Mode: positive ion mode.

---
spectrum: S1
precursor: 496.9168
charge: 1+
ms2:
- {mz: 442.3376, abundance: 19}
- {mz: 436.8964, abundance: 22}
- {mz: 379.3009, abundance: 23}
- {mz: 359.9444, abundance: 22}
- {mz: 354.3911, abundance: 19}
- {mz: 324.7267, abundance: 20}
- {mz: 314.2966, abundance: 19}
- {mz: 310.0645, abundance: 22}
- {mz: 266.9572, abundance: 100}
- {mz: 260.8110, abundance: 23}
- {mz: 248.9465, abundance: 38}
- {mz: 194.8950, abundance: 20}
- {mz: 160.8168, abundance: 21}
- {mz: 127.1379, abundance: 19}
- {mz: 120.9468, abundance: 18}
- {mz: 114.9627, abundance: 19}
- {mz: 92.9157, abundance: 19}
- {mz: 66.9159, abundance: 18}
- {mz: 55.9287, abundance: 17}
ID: Likely inorganic or metal-containing ion. Observed at 1237 s. CE 35.

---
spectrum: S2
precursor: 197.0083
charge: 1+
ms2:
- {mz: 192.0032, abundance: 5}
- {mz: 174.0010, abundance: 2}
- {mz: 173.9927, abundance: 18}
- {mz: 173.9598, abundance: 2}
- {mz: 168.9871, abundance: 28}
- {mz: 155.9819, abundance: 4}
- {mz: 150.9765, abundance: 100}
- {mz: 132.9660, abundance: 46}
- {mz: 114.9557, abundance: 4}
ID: Likely inorganic or metal-containing ion. Observed at 1238 s. CE 35.

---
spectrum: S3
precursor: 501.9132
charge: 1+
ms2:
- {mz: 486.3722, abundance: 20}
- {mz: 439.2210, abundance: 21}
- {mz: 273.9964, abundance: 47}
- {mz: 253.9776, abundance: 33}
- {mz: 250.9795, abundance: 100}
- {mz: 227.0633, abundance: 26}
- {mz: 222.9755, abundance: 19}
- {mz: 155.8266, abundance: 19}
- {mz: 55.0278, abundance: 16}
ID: Likely inorganic or metal-containing ion. This scan alone may not settle the call. Observed at 1239 s. CE 35.

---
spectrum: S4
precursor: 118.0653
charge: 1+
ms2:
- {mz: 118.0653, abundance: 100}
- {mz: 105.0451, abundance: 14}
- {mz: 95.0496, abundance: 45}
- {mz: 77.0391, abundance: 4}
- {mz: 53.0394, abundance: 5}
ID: Tentative composition C8H8N+. Observed at 1241 s. CE 35.

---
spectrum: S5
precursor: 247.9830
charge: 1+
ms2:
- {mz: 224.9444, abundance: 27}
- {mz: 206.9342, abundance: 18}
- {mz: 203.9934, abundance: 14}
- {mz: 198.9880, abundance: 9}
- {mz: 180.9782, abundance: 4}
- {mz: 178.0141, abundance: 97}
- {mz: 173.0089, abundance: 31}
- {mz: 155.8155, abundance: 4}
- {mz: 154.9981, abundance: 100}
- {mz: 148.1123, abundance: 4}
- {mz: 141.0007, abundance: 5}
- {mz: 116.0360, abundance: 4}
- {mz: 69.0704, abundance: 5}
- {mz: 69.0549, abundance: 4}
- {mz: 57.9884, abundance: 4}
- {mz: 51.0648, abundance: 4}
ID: Neutral losses: CO2 to 203.9934. Small ions: 173.0089 C6H5O6+. No formula scored well. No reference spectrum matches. Observed at 1241 s. CE 35.

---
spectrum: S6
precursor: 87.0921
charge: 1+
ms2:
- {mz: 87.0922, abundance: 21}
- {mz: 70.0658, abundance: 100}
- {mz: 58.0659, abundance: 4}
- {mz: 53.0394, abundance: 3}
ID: Ion C4H11N2+, likely [M+H]+ of C4H10N2; structure open. Observed at 1241 s. CE 35.
Peak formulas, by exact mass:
- 70.0658 = C4H8N+ loss of NH3
- 87.0922 = precursor
Structure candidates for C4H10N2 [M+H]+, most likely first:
- 2-methylprop-1-ene-1,1-diamine, CC(C)=C(N)N, p=11%
- 1-imino-2-methylpropan-2-amine, CC(C)(N)C=N, p=4%
- but-3-ene-1,1-diamine, C=CCC(N)N, p=4%
- 2-(methylideneamino)propan-2-amine, C=NC(C)(C)N, p=4%
- pyrrolidin-3-amine, NC1CCNC1, p=3%
- other, p=74%

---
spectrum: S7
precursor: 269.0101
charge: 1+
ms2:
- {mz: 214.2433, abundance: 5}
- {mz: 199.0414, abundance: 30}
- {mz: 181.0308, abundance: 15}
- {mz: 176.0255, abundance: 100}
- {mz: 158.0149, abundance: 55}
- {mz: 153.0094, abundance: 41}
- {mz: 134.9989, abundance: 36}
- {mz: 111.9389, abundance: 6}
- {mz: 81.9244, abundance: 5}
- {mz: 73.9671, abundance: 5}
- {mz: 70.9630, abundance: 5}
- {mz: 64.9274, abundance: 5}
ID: Likely metal adduct ion. Observed at 1241 s. CE 35.

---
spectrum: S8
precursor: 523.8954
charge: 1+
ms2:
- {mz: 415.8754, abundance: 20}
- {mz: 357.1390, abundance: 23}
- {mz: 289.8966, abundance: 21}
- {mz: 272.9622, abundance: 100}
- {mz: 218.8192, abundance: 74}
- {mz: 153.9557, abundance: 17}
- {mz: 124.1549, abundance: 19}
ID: Likely inorganic or metal-containing ion. Observed at 1246 s. CE 35.

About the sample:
Instrument: Q Exactive
Sample metadata: time: 0 hours; setting: Puget Sound seawater, 8 m depth, summer; material: marine particulate matter on filter; treatment: 13C7,15N-labelled homarine; latitude and longitude as deposited: 48.15 N, 123.01 W; method: HILIC positive mode DDA; dose: 90 nM
Project: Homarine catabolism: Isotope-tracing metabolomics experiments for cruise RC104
